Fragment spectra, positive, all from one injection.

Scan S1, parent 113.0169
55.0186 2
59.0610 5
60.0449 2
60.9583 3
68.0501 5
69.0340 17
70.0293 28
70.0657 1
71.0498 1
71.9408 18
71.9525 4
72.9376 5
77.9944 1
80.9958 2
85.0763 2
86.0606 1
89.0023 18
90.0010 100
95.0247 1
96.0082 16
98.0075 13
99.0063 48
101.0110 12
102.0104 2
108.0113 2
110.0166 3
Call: No confident formula. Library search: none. RT = 12.3 min

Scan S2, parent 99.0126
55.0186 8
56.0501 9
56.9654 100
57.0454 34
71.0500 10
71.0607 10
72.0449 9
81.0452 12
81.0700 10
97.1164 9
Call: Precursor loses C3H6 to 56.9654. No confident formula. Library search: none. RT = 12.3 min

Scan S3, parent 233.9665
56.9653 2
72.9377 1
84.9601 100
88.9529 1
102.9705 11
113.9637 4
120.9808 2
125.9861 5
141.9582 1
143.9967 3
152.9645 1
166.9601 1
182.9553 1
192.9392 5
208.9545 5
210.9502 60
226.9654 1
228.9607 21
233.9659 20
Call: Reads as inorganic or metal-containing ion. RT = 12.3 min

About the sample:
Mass spectrometer: Q Exactive Plus
Material: backyard soil
Setting: city: Ladera Ranch
Extract: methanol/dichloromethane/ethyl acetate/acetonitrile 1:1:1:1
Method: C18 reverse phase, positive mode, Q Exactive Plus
State: CA
Project: Universtiy of Oklahoma USA soils 2019
MassIVE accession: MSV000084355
